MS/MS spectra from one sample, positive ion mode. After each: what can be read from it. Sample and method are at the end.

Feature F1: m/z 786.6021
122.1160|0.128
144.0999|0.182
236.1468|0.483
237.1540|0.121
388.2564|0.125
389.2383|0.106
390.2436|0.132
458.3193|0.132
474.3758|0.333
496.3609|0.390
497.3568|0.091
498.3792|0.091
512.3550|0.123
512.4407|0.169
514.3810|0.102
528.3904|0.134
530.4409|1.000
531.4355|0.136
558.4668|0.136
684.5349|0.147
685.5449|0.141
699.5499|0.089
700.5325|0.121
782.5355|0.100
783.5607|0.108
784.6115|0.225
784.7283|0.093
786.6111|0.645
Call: Tentative composition C44H85NO8P+. tR 799 s.

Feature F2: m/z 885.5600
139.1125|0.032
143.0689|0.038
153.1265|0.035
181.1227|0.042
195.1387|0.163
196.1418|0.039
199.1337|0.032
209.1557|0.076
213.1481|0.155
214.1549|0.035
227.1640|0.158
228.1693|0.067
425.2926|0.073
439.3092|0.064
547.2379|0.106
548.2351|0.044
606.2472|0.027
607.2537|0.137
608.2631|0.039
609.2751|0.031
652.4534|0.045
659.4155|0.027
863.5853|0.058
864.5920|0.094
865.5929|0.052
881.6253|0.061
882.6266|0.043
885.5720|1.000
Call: Tentative composition C55H73N4O6+. This scan alone may not settle the call. Estimated probability 0.72. tR 800 s.
Candidates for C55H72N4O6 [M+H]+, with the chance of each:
  C=CC1=C(C)C2=NC1=CC1=NC(=C(CC)C1=CO)C=c1[nH]c3c(c1C)C(=O)C(C(=O)OC)C=3C1=NC(=C2)C(C)C1CCC(=O)OCC=C(C)CCCC(C)CCCC(C)CCCC(C)C: 0.27
  C=CC1=C(C)C2=NC1=CC1=NC(=CC3=NC4=C(C5=NC(=C2)C(C)C5CCC(=O)OCC=C(C)CCCC(C)CCCC(C)CCCC(C)C)C(O)(C(=O)OC)C(=O)C4=C3C)C(CC)=C1C: 0.05
  not listed: 0.68
Peak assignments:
  139.1125 = C9H15O+
  153.1265 = C10H17O+
  181.1227 = C11H17O2+
  195.1387 = C12H19O2+
  199.1337 = C11H19O3+
  209.1557 = C13H21O2+
  213.1481 = C12H21O3+
  214.1549 = C10H20N3O2+
  227.1640 = C13H23O3+
  547.2379 = C33H31N4O4+
  607.2537 = C35H35N4O6+
  609.2751 = C35H37N4O6+

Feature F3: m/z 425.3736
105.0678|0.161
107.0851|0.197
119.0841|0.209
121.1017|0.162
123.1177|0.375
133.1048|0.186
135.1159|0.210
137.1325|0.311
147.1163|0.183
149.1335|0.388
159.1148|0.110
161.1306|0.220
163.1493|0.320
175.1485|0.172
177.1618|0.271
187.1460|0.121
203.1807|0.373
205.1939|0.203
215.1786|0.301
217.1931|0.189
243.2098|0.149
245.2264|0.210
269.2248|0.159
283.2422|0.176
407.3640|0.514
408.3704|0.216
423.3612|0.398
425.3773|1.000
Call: Tentative composition C30H49O+. Estimated probability 0.89. tR 636 s.
Peak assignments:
  107.0851 = C8H11+
  119.0841 = C9H11+
  121.1017 = C9H13+
  123.1177 = C9H15+
  135.1159 = C10H15+
  137.1325 = C10H17+
  147.1163 = C11H15+
  149.1335 = C11H17+
  163.1493 = C12H19+
  175.1485 = C13H19+
  177.1618 = C13H21+
  203.1807 = C15H23+
  205.1939 = C15H25+
  215.1786 = C16H23+
  217.1931 = C16H25+
  243.2098 = C18H27+ (loss of C12H22O)
  245.2264 = C18H29+ (loss of C12H20O)
  269.2248 = C20H29+ (loss of C10H20O)
  283.2422 = C21H31+ (loss of C9H18O)
  407.3640 = C30H47+ (loss of H2O)
  425.3773 = precursor

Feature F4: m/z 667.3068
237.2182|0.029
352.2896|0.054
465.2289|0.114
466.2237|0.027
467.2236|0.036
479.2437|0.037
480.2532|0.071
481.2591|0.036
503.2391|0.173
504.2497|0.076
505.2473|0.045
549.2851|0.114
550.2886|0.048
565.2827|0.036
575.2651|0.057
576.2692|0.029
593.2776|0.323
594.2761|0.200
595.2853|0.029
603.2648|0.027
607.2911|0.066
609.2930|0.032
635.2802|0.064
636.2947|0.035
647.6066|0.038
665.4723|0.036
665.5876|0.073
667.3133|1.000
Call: C38H43N4O7+; most likely C38H42N4O7 as [M+H]+. No structure assigned. Class: Tetrapyrroles and derivatives. Estimated probability 0.83. tR 701 s.
Candidates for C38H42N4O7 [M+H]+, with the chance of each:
  COC(=O)CCC1=C(C)c2cc3[nH]c(cc4nc(cc5[nH]c(cc1n2)c(C)c5CCC(=O)OC)C(CCC(=O)OC)=C4C)c(C)c3C(C)=O: 0.22
  C=Cc1c2[nH]c(c1C)C=C1N=C(C(=C(O)C(=O)OC)C3=NC(=CC4=NC(=C2)C(C)=C4CC)C(C)=C3C(=O)OC)C(CCC(=O)OCC)C1C: 0.05
  CCC1=C(C)C2=NC1=CC1=C(C)C3=C(O)C(C)(C(=O)OC)C(=C4NC(=CC5=NC(=C2)C(CC(=O)OC)=C5C)C(C)C4CCC(=O)OC)C3=N1: 0.04
  not listed: 0.69
Peak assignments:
  466.2237 = C27H32NO6+
  565.2827 = C34H37N4O4+ (loss of C4H6O3)
  575.2651 = C35H35N4O4+ (loss of C3H8O3)
  593.2776 = C35H37N4O5+ (loss of C3H6O2)
  603.2648 = C36H35N4O5+ (loss of C2H8O2)
  607.2911 = C36H39N4O5+ (loss of C2H4O2)
  609.2930 = C37H41N2O6+ (loss of CH2N2O)
  667.3133 = precursor

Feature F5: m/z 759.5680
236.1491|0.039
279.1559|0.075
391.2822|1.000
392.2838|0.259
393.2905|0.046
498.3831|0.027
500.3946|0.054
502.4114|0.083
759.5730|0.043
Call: Tentative composition C44H80NaO8+. Estimated probability 0.78. tR 688 s.

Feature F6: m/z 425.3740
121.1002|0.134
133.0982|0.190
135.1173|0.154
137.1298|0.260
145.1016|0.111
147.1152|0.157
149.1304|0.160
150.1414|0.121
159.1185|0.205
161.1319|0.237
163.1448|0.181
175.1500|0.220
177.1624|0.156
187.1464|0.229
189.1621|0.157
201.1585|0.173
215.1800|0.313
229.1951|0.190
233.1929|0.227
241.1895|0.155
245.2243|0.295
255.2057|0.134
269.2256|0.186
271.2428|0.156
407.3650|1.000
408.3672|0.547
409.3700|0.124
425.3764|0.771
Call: Tentative composition C30H49O+. Estimated probability 0.87. tR 603 s.
Peak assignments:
  121.1002 = C9H13+
  135.1173 = C10H15+
  145.1016 = C11H13+
  147.1152 = C11H15+
  159.1185 = C12H15+
  161.1319 = C12H17+
  175.1500 = C13H19+
  177.1624 = C13H21+
  187.1464 = C14H19+
  189.1621 = C14H21+
  215.1800 = C16H23+
  229.1951 = C17H25+ (loss of C13H24O)
  245.2243 = C18H29+ (loss of C12H20O)
  269.2256 = C20H29+ (loss of C10H20O)
  271.2428 = C20H31+ (loss of C10H18O)
  407.3650 = C30H47+ (loss of H2O)
  425.3764 = precursor

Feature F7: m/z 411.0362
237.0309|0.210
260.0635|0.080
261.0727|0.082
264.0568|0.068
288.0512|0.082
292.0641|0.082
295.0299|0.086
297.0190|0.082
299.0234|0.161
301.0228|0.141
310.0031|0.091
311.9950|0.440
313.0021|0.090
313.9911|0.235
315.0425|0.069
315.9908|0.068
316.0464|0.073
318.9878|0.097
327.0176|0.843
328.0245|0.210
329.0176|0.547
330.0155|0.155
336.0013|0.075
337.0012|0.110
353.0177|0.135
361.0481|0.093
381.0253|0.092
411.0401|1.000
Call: Reads as iron adduct ion (FeC16H19O9+). Estimated probability 0.85. tR 514 s.

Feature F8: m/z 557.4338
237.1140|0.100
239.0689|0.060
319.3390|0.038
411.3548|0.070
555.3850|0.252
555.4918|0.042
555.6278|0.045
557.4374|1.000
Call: Tentative composition C30H62NaO7+. Another ion of the same compound would help confirm this. tR 699 s.

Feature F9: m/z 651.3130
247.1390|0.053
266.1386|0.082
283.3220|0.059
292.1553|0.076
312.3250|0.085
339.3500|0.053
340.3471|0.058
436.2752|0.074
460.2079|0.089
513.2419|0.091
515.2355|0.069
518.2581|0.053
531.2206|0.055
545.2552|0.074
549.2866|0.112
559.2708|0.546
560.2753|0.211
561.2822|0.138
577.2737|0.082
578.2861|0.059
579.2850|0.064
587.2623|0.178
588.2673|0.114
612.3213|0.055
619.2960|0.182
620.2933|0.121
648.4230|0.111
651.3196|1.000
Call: Tentative composition C38H43N4O6+. This scan alone may not settle the call. Estimated probability 0.66. tR 691 s.
Peak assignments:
  247.1390 = C9H19N4O4+
  266.1386 = C14H20NO4+
  292.1553 = C16H22NO4+
  436.2752 = C30H34N3+
  515.2355 = C34H31N2O3+ (loss of C4H12N2O3)
  545.2552 = C34H33N4O3+ (loss of C4H10O3)
  549.2866 = C34H37N4O3+ (loss of C4H6O3)
  559.2708 = C35H35N4O3+ (loss of C3H8O3)
  561.2822 = C35H37N4O3+ (loss of C3H6O3)
  577.2737 = C36H37N2O5+ (loss of C2H6N2O)
  578.2861 = C37H40NO5+ (loss of CH3N3O)
  579.2850 = C36H39N2O5+ (loss of C2H4N2O)
  587.2623 = C36H35N4O4+ (loss of C2H8O2)
  619.2960 = C37H39N4O5+ (loss of CH4O)
  651.3196 = precursor

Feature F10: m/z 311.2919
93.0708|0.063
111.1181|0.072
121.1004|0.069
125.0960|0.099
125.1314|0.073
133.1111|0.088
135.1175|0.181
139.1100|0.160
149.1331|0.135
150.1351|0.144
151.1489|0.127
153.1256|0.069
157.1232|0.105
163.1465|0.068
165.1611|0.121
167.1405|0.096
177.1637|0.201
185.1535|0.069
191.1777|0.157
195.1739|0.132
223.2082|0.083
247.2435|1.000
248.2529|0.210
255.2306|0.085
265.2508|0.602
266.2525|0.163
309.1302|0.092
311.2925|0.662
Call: Tentatively the lipid FA 18:1 ethyl ester (C20H38O2, [M+H]+). Estimated probability 0.56. tR 727 s.
Peak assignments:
  93.0708 = C7H9+
  111.1181 = C8H15+
  121.1004 = C9H13+ (loss of C11H26O2)
  125.0960 = C8H13O+ (loss of C12H26O)
  125.1314 = C9H17+ (loss of C11H22O2)
  135.1175 = C10H15+ (loss of C10H24O2)
  139.1100 = C9H15O+ (loss of C11H24O)
  149.1331 = C11H17+ (loss of C9H22O2)
  151.1489 = C11H19+ (loss of C9H20O2)
  153.1256 = C10H17O+ (loss of C10H22O)
  157.1232 = C9H17O2+ (loss of C11H22)
  163.1465 = C12H19+ (loss of C8H20O2)
  185.1535 = C11H21O2+ (loss of C9H18)
  195.1739 = C13H23O+ (loss of C7H16O)
  223.2082 = C15H27O+ (loss of C5H12O)
  247.2435 = C18H31+ (loss of C2H8O2)
  255.2306 = C16H31O2+ (loss of C4H8)
  265.2508 = C18H33O+ (loss of C2H6O)
  311.2925 = precursor

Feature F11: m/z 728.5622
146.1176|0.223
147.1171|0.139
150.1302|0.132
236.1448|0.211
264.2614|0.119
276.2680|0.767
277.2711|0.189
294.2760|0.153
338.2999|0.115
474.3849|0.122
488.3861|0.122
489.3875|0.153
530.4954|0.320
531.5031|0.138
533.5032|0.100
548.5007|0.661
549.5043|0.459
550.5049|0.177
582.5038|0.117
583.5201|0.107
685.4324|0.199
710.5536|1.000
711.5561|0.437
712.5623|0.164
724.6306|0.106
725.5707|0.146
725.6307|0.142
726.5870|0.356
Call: C41H78NO9+; most likely C41H79NO10 as [M+H-H2O]+. No structure assigned. Estimated probability 0.74. tR 728 s.
Peak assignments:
  146.1176 = C7H16NO2+
  147.1171 = C11H15+
  236.1448 = C17H18N+
  276.2680 = C19H34N+
  294.2760 = C19H36NO+
  530.4954 = C35H64NO2+ (loss of C6H14O7)
  531.5031 = C32H67O5+ (loss of C9H11NO4)
  533.5032 = C39H65+ (loss of C2H13NO9)
  548.5007 = C35H66NO3+ (loss of C6H12O6)
  549.5043 = C39H65O+ (loss of C2H13NO8)
  582.5038 = C35H68NO5+ (loss of C6H10O4)
  710.5536 = C41H76NO8+ (loss of H2O)

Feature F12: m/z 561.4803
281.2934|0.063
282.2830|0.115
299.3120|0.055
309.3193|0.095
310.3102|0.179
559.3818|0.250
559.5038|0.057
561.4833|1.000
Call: Tentative composition C34H66NaO4+. Another ion of the same compound would help confirm this. tR 803 s.

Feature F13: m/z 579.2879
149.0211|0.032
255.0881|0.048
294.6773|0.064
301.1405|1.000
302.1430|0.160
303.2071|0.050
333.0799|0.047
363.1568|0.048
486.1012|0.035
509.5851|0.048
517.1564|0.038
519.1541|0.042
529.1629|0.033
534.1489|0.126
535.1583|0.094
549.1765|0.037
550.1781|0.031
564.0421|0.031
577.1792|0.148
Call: Tentative composition C32H44NaO8+. This scan alone may not settle the call. Estimated probability 0.76. tR 460 s.
Peak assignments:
  255.0881 = C12H15O6+

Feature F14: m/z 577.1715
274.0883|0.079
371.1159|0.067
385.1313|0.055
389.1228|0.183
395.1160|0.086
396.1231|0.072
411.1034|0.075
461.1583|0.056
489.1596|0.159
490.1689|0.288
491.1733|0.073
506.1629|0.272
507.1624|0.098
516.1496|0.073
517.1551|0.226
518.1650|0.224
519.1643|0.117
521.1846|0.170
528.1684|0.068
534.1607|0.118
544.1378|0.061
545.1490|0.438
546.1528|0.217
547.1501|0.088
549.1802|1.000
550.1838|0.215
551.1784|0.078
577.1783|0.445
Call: Tentative composition C37H25N2O5+. Estimated probability 0.52. tR 314 s.
Peak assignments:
  274.0883 = C18H12NO2+
  371.1159 = C26H15N2O+
  385.1313 = C27H17N2O+ (loss of C10H8O4)
  395.1160 = C28H15N2O+ (loss of C9H10O4)
  396.1231 = C25H18NO4+ (loss of C12H7NO)
  411.1034 = C29H15O3+ (loss of C8H10N2O2)
  461.1583 = C34H21O2+ (loss of C3H4N2O3)
  489.1596 = C34H21N2O2+ (loss of C3H4O3)
  507.1624 = C35H23O4+ (loss of C2H2N2O)
  517.1551 = C35H21N2O3+ (loss of C2H4O2)
  521.1846 = C35H25N2O3+ (loss of C2O2)
  545.1490 = C36H21N2O4+ (loss of CH4O)
  549.1802 = C36H25N2O4+ (loss of CO)
  577.1783 = precursor

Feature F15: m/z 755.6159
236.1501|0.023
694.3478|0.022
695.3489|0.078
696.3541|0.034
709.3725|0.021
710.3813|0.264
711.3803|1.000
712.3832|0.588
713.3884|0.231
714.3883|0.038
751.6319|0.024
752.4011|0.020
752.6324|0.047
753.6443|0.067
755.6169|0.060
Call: Tentative composition C43H83N2O8+. Another ion of the same compound would help confirm this. Some main peaks are unassigned, so the spectrum may be mixed. tR 778 s.

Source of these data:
Sample origin: Cyanobacteria
Acquired on: maXis
Preparation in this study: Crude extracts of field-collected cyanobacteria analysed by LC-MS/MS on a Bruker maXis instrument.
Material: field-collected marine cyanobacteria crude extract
Method: maXis LC-MS/MS
Title: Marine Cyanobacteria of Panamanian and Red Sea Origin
Keywords: cyanobacteria
MassIVE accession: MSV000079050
